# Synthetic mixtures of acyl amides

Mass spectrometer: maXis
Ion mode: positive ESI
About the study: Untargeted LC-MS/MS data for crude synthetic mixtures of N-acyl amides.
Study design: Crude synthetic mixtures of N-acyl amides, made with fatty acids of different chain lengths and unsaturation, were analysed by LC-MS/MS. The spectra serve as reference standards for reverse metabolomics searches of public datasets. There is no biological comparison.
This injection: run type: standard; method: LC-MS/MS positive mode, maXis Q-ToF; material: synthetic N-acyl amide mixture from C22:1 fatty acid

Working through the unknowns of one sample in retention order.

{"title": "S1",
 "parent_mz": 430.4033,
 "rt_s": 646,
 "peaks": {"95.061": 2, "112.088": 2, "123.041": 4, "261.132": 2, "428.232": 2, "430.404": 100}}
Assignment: The ion is C27H53NNaO+. This ion alone may not settle the call.

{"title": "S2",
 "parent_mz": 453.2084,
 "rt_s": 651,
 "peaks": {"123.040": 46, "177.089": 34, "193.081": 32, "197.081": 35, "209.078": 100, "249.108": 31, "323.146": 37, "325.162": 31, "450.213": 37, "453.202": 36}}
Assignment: Ion formula probably C21H34NaO9+. This scan alone may not settle the call.

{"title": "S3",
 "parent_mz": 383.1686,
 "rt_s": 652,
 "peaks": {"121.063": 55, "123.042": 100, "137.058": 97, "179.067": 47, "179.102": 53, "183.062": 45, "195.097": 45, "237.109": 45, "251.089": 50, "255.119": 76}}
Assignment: Ion formula probably C17H28NaO8+. This scan alone may not settle the call.

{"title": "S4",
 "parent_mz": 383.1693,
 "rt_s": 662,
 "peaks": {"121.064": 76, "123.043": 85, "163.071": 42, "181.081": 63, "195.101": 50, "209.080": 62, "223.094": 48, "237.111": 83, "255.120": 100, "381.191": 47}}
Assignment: Likely formula C17H28O8 ([M+Na]+, ion C17H28NaO8+).
Peak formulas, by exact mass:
- 121.064 C8H9O+
- 195.101 C11H15O3+ (loss of C6H13NaO5)
- 209.080 C9H14NaO4+ (loss of C8H14O4)
- 223.094 C10H16NaO4+ (loss of C7H12O4)
- 255.120 C11H20NaO5+ (loss of C6H8O3)

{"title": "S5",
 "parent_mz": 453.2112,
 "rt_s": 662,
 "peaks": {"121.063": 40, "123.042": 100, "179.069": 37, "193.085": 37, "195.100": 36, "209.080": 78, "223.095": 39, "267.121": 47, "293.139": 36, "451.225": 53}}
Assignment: Ion formula probably C21H34NaO9+. This scan alone may not settle the call.
Peak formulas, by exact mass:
- 121.063 C6H10NaO+
- 179.069 C8H12NaO3+
- 193.085 C9H14NaO3+
- 195.100 C9H16NaO3+
- 209.080 C9H14NaO4+
- 223.095 C10H16NaO4+
- 267.121 C12H20NaO5+ (loss of C9H14O4)
- 293.139 C16H21O5+ (loss of C5H13NaO4)

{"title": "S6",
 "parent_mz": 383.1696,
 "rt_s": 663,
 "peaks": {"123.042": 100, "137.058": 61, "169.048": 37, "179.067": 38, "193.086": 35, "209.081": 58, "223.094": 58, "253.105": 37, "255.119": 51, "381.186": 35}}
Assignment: Likely formula C17H28O8 ([M+Na]+, ion C17H28NaO8+).
Peak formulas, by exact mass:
- 137.058 C6H10NaO2+
- 169.048 C6H10NaO4+
- 179.067 C8H12NaO3+
- 193.086 C11H13O3+ (loss of C6H15NaO5)
- 209.081 C11H13O4+ (loss of C6H15NaO4)
- 223.094 C10H16NaO4+ (loss of C7H12O4)
- 253.105 C11H18NaO5+ (loss of C6H10O3)

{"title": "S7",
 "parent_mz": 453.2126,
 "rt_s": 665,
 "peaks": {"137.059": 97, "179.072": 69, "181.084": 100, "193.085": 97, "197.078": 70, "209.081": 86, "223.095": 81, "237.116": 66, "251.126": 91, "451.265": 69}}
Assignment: Ion formula probably C21H34NaO9+. This scan alone may not settle the call.
Peak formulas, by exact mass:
- 137.059 C8H9O2+
- 181.084 C8H14NaO3+
- 193.085 C11H13O3+
- 197.078 C8H14NaO4+
- 209.081 C11H13O4+
- 223.095 C10H16NaO4+
- 251.126 C12H20NaO4+

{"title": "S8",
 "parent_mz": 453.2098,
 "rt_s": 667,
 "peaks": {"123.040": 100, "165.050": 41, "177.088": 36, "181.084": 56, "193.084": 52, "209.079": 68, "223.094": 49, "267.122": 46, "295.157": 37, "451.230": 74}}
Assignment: Ion formula probably C21H34NaO9+.
Peak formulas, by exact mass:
- 181.084 C8H14NaO3+
- 193.084 C9H14NaO3+
- 209.079 C9H14NaO4+
- 223.094 C10H16NaO4+
- 267.122 C14H19O5+ (loss of C7H15NaO4)

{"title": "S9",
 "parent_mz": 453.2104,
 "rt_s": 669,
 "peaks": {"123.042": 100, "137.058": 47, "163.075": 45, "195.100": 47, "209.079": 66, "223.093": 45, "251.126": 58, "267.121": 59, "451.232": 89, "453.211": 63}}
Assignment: Ion formula probably C21H34NaO9+.
Peak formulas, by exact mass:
- 137.058 C6H10NaO2+
- 163.075 C10H11O2+
- 195.100 C9H16NaO3+
- 209.079 C9H14NaO4+
- 251.126 C12H20NaO4+
- 267.121 C12H20NaO5+ (loss of C9H14O4)
- 453.211 precursor

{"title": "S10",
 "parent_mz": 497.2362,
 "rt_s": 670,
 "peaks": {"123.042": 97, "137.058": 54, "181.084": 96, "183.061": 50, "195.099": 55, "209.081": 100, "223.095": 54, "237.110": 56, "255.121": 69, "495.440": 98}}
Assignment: Ion formula probably C23H38NaO10+.
Peak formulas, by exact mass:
- 137.058 C6H10NaO2+
- 181.084 C8H14NaO3+
- 195.099 C9H16NaO3+
- 209.081 C11H13O4+
- 223.095 C10H16NaO4+
- 237.110 C11H18NaO4+
- 255.121 C11H20NaO5+

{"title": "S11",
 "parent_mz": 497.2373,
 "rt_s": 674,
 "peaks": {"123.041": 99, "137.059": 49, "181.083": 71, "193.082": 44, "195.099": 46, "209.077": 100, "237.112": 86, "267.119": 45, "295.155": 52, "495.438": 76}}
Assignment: Likely formula C23H38O10 ([M+Na]+, ion C23H38NaO10+). This scan alone may not settle the call.
Peak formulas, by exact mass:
- 137.059 C6H10NaO2+
- 195.099 C9H16NaO3+
- 237.112 C13H17O4+
- 295.155 C16H23O5+

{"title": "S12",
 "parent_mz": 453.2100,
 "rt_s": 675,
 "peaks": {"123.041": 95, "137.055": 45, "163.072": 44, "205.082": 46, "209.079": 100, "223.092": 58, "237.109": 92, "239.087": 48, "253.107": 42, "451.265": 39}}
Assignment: Ion formula probably C21H34NaO9+. This scan alone may not settle the call.

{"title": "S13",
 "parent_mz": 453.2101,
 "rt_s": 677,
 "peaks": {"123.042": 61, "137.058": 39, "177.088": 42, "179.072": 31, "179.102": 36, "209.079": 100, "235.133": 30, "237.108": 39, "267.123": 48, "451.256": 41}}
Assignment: Likely formula C21H34O9 ([M+Na]+, ion C21H34NaO9+).
Peak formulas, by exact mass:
- 137.058 C6H10NaO2+
- 209.079 C9H14NaO4+
- 235.133 C14H19O3+
- 267.123 C14H19O5+ (loss of C7H15NaO4)

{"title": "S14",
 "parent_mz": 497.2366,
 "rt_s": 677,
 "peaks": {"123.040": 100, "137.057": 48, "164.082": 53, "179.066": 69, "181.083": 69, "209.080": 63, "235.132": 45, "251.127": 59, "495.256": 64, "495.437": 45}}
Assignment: Ion formula probably C23H38NaO10+. This scan alone may not settle the call.

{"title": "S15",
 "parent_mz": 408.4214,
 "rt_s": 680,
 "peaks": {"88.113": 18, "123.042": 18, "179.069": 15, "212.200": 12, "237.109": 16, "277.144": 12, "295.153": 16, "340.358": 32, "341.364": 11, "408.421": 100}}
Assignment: Mass differences fit C5H8 to 340.358. Small ions: 88.113 C5H14N+.

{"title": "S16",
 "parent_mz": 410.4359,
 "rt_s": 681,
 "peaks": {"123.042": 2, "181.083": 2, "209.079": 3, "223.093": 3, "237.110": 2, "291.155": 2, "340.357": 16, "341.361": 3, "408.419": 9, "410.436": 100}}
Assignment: Tentatively N-octadecylnonanamide, CCCCCCCCCCCCCCCCCCNC(=O)CCCCCCCC or a related isomer (C27H55NO, [M+H]+).

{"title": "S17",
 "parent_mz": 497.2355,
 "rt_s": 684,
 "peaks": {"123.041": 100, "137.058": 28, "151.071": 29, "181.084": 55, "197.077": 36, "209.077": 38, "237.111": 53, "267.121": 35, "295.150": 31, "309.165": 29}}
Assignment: Likely formula C23H38O10 ([M+Na]+, ion C23H38NaO10+). This scan alone may not settle the call.
Peak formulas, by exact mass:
- 137.058 C6H10NaO2+
- 181.084 C8H14NaO3+
- 237.111 C11H18NaO4+
- 267.121 C12H20NaO5+

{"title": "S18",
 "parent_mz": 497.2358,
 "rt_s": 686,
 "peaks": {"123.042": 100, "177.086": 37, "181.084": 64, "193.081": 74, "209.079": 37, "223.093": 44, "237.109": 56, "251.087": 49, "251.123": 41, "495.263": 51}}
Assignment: Likely formula C23H38O10 ([M+Na]+, ion C23H38NaO10+). This scan alone may not settle the call.
Peak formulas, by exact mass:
- 181.084 C8H14NaO3+
- 209.079 C9H14NaO4+
- 237.109 C11H18NaO4+
- 251.087 C20H11+

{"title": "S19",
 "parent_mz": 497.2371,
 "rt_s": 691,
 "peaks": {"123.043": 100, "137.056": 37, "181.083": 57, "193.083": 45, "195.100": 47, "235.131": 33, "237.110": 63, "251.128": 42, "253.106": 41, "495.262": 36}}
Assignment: Likely formula C23H38O10 ([M+Na]+, ion C23H38NaO10+). This scan alone may not settle the call.
Peak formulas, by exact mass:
- 181.083 C8H14NaO3+
- 193.083 C9H14NaO3+
- 195.100 C9H16NaO3+
- 235.131 C12H20NaO3+
- 237.110 C11H18NaO4+
- 251.128 C14H19O4+
- 253.106 C11H18NaO5+

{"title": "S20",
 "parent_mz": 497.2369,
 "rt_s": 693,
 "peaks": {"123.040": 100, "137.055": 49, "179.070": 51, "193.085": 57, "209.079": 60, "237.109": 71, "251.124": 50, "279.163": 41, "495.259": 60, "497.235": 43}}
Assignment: The ion is C23H38NaO10+. This scan alone may not settle the call.

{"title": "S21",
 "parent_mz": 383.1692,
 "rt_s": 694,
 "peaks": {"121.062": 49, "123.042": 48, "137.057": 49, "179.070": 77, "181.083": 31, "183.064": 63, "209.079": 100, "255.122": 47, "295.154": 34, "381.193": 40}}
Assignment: Ion formula probably C18H24N4NaO4+.
Peak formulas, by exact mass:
- 121.062 C6H10NaO+
- 137.057 C6H10NaO2+
- 179.070 C10H11O3+
- 181.083 C8H14NaO3+
- 209.079 C9H14NaO4+ (loss of C9H10N4)
- 255.122 C12H16N4NaO+ (loss of C6H8O3)
- 295.154 C15H20N4NaO+ (loss of C3H4O3)

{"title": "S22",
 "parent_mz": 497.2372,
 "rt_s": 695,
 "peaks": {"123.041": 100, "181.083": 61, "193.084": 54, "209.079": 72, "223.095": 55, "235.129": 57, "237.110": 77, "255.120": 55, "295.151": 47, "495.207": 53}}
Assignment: Ion formula probably C23H38NaO10+.
Peak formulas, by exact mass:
- 181.083 C8H14NaO3+
- 193.084 C9H14NaO3+
- 209.079 C9H14NaO4+
- 223.095 C10H16NaO4+
- 237.110 C11H18NaO4+
- 255.120 C11H20NaO5+

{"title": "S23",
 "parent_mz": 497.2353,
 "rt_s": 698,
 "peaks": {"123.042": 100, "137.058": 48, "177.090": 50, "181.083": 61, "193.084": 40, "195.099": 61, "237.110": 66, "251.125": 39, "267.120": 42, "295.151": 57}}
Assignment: Likely formula C23H38O10 ([M+Na]+, ion C23H38NaO10+). This scan alone may not settle the call.
Peak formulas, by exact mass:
- 137.058 C6H10NaO2+
- 181.083 C8H14NaO3+
- 193.084 C9H14NaO3+
- 195.099 C9H16NaO3+
- 237.110 C11H18NaO4+
- 251.125 C12H20NaO4+
- 267.120 C12H20NaO5+
- 295.151 C14H24NaO5+

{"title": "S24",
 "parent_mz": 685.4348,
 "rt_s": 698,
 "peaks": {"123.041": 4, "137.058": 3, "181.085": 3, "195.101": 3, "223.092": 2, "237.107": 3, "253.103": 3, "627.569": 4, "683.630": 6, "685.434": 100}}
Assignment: Ion formula probably C42H63NaO4P+. This ion alone may not settle the call.

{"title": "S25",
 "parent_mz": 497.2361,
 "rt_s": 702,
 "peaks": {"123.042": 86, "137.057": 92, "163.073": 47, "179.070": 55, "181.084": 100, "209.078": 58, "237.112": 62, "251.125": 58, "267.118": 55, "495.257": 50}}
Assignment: Likely formula C23H38O10 ([M+Na]+, ion C23H38NaO10+). This scan alone may not settle the call.
Peak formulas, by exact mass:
- 137.057 C6H10NaO2+
- 163.073 C8H12NaO2+
- 179.070 C10H11O3+
- 181.084 C8H14NaO3+
- 209.078 C9H14NaO4+
- 237.112 C13H17O4+
- 251.125 C12H20NaO4+
- 267.118 C21H15+

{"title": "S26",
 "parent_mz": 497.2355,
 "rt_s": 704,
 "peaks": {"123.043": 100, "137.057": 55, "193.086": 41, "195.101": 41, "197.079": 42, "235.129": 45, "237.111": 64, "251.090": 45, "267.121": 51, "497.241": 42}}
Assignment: Ion formula probably C23H38NaO10+.
Peak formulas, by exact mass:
- 137.057 C6H10NaO2+
- 193.086 C11H13O3+
- 195.101 C11H15O3+
- 197.079 C8H14NaO4+
- 237.111 C11H18NaO4+
- 251.090 C11H16NaO5+
- 267.121 C12H20NaO5+
- 497.241 precursor

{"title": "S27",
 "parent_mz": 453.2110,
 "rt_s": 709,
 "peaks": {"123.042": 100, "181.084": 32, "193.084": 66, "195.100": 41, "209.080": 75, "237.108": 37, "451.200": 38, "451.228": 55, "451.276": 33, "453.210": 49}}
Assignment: Ion formula probably C21H34NaO9+. This scan alone may not settle the call.
Peak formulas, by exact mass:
- 181.084 C8H14NaO3+
- 193.084 C9H14NaO3+
- 195.100 C9H16NaO3+
- 453.210 precursor

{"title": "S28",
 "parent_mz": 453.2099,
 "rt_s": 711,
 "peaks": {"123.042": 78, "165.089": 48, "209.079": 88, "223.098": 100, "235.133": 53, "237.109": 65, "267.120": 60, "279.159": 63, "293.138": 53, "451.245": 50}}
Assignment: Ion formula probably C21H34NaO9+.
Peak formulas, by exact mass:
- 165.089 C8H14NaO2+
- 209.079 C9H14NaO4+
- 223.098 C12H15O4+
- 235.133 C14H19O3+
- 237.109 C11H18NaO4+
- 267.120 C12H20NaO5+ (loss of C9H14O4)
- 279.159 C16H23O4+ (loss of C5H11NaO5)
- 293.138 C16H21O5+ (loss of C5H13NaO4)

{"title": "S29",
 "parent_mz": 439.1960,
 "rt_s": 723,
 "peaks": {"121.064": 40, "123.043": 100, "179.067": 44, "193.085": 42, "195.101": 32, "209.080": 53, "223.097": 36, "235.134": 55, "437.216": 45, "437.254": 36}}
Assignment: No annotation.

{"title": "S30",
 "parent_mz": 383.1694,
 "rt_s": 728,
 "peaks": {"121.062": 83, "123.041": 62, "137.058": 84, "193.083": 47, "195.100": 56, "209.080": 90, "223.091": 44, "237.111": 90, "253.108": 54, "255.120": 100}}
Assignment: Likely formula C17H28O8 ([M+Na]+, ion C17H28NaO8+).
Peak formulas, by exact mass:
- 121.062 C6H10NaO+
- 137.058 C6H10NaO2+
- 193.083 C9H14NaO3+ (loss of C8H14O5)
- 195.100 C9H16NaO3+ (loss of C8H12O5)
- 237.111 C11H18NaO4+ (loss of C6H10O4)
- 253.108 C13H17O5+ (loss of C4H11NaO3)
- 255.120 C11H20NaO5+ (loss of C6H8O3)

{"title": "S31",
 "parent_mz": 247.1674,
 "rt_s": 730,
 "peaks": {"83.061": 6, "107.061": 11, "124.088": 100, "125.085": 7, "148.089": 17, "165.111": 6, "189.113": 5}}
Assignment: Ion formula probably C12H19N6+.
Peak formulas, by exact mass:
- 83.061 C4H7N2+ (loss of C8H12N4)
- 107.061 C6H7N2+ (loss of C6H12N4)
- 124.088 C6H10N3+ (loss of C6H9N3)
- 189.113 C10H13N4+ (loss of C2H6N2)

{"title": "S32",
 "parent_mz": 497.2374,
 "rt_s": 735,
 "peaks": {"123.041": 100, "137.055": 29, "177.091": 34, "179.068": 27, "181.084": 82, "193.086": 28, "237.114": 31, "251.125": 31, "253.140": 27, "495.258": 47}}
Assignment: Likely formula C23H38O10 ([M+Na]+, ion C23H38NaO10+). This scan alone may not settle the call.
Peak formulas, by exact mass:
- 177.091 C11H13O2+
- 179.068 C8H12NaO3+
- 181.084 C8H14NaO3+
- 193.086 C11H13O3+
- 237.114 C13H17O4+
- 253.140 C12H22NaO4+
